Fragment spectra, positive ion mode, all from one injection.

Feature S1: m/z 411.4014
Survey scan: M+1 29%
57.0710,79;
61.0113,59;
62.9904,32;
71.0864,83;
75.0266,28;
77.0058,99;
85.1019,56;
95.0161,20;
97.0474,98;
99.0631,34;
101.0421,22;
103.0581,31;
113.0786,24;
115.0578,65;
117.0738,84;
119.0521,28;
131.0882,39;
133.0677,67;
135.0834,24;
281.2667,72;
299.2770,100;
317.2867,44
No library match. No formula scored well. Small ions: 85.1019 C6H13+. Retention 1080 s. CE 30.

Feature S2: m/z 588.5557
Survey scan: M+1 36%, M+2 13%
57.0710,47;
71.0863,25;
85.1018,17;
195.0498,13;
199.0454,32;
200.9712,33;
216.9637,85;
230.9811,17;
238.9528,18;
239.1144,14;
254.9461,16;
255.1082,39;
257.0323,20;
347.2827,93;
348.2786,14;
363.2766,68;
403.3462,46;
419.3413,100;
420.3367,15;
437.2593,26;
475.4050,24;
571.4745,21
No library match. No formula scored well. Small ions: 85.1018 C6H13+, 71.0863 C5H11+. Retention 1078 s. CE 30.

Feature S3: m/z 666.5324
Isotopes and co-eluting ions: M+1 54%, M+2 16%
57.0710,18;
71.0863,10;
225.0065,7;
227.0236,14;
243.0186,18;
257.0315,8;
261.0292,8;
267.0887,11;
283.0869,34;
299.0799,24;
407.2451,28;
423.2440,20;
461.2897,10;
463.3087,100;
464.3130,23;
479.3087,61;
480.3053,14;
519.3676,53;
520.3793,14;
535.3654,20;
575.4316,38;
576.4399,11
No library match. No formula scored well. Small ions: 71.0863 C5H11+. Retention 1081 s. CE 30.

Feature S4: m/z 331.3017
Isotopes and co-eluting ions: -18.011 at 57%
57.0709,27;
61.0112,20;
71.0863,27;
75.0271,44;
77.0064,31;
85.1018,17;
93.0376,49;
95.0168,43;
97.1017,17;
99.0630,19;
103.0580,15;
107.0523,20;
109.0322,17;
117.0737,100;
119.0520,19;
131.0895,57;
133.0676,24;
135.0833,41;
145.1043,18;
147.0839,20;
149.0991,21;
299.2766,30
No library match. No formula scored well. Losses from the precursor: CH4O to 299.2766. Small ions: 97.1017 C7H13+, 85.1018 C6H13+, 71.0863 C5H11+. Retention 1077 s. CE 30.

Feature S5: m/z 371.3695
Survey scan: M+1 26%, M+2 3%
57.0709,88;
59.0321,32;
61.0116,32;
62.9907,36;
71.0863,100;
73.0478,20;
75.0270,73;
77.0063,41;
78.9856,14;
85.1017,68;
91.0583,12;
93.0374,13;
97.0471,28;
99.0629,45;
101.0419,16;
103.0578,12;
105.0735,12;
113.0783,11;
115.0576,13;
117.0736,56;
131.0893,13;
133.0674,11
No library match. No formula scored well. Small ions: 85.1017 C6H13+, 71.0863 C5H11+. Retention 1076 s. CE 30.

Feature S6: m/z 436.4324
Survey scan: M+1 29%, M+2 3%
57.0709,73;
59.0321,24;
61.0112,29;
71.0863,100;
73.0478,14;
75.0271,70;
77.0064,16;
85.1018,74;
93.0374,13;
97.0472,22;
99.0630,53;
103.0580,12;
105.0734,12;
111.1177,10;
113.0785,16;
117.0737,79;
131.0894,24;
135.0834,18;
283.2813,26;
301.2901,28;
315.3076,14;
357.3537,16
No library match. No formula scored well. Small ions: 111.1177 C8H15+, 85.1018 C6H13+, 71.0863 C5H11+. Retention 1081 s. CE 30.

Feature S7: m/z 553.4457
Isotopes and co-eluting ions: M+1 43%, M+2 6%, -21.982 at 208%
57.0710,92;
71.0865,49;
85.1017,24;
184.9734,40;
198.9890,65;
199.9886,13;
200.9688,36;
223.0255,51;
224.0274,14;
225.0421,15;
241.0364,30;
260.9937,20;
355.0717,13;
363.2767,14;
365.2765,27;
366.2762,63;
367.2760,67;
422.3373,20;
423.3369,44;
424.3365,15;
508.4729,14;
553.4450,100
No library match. No formula scored well. Small ions: 85.1017 C6H13+. Retention 1078 s. CE 30.

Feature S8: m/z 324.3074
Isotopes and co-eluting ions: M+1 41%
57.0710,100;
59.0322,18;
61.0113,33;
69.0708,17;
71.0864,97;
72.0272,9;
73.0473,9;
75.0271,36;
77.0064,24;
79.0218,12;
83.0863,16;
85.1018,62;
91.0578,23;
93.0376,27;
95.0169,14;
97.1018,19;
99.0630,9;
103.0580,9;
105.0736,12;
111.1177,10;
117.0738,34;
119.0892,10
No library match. No formula scored well. Small ions: 111.1177 C8H15+, 97.1018 C7H13+, 85.1018 C6H13+, 83.0863 C6H11+. Retention 1081 s. CE 30.

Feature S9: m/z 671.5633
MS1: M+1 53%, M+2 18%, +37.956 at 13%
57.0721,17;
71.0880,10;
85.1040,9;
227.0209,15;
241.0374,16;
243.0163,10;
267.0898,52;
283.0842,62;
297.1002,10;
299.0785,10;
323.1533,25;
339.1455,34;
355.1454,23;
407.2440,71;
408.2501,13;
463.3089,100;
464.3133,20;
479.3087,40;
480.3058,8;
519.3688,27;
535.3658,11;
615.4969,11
Ion formula probably C40H79O5S+. This spectrum alone may not be enough to confirm it. Some main peaks are unassigned, so the spectrum may be mixed. Retention 1083 s. CE 30.

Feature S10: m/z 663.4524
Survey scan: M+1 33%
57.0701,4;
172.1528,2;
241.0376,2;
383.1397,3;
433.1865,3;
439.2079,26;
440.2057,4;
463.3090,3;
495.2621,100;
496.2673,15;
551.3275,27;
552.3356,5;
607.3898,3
Ion formula probably C42H64O4P+. This spectrum alone may not be enough to confirm it. Retention 1078 s. CE 30.

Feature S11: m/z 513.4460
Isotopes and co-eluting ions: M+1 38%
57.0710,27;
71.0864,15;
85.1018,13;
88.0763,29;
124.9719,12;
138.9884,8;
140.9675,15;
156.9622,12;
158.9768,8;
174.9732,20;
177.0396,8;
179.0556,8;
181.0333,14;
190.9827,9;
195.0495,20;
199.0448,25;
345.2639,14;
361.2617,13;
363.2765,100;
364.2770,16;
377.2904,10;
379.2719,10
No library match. No formula scored well. Small ions: 88.0763 C4H10NO+, 85.1018 C6H13+. Retention 1077 s. CE 30.

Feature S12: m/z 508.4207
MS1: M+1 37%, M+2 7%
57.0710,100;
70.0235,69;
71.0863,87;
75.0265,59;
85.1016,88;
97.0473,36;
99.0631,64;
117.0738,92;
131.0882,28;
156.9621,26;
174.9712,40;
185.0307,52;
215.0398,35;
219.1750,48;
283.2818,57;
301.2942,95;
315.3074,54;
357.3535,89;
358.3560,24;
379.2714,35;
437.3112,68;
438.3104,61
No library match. No formula scored well. Small ions: 85.1016 C6H13+, 71.0863 C5H11+. Retention 1079 s. CE 30.

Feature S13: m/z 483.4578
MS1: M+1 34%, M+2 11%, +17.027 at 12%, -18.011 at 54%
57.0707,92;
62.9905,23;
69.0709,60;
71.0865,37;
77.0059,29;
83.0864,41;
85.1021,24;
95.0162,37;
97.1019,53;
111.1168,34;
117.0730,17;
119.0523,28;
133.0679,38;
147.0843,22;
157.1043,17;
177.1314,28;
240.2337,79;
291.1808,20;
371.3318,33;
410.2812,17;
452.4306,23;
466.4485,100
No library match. No formula scored well. Small ions: 111.1168 C8H15+, 97.1019 C7H13+, 85.1021 C6H13+. Retention 1083 s. CE 30.

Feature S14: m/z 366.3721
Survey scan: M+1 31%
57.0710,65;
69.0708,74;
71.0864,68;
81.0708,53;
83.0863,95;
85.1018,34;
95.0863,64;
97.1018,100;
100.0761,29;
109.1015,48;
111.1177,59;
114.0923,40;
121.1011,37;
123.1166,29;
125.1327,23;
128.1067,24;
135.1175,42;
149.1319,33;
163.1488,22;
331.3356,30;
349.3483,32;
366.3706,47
C24H48NO+; most likely C24H47NO as [M+H]+. No structure assigned. Likely class: Fatty Acyls. (p = 0.95). Retention 1081 s. CE 30.
Peak formulas, by exact mass: 57.0710 C4H9+; 69.0708 C5H9+; 71.0864 C5H11+; 81.0708 C6H9+; 83.0863 C6H11+; 85.1018 C6H13+; 95.0863 C7H11+; 97.1018 C7H13+; 100.0761 C5H10NO+; 109.1015 C8H13+; 111.1177 C8H15+; 114.0923 C6H12NO+; 121.1011 C9H13+; 123.1166 C9H15+; 125.1327 C9H17+; 128.1067 C7H14NO+; 135.1175 C10H15+; 163.1488 C12H19+; 349.3483 C24H45O+; 366.3706 C24H48NO+ precursor

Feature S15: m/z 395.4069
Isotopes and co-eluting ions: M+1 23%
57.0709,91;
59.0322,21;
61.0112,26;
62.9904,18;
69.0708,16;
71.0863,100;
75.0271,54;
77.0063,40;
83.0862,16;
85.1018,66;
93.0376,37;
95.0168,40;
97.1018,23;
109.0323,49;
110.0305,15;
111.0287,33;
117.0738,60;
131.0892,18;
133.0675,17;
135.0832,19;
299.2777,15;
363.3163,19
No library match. No formula scored well. Small ions: 97.1018 C7H13+, 85.1018 C6H13+, 83.0862 C6H11+, 71.0863 C5H11+. Retention 1078 s. CE 30.

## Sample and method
Organism or sample type: Homo sapiens
MS platform: Agilent 6545 QTOF
Material: breast cancer cells
Extract: 80% methanol
Strain: MDA-MB-231
Genotype: control (empty vector)
Run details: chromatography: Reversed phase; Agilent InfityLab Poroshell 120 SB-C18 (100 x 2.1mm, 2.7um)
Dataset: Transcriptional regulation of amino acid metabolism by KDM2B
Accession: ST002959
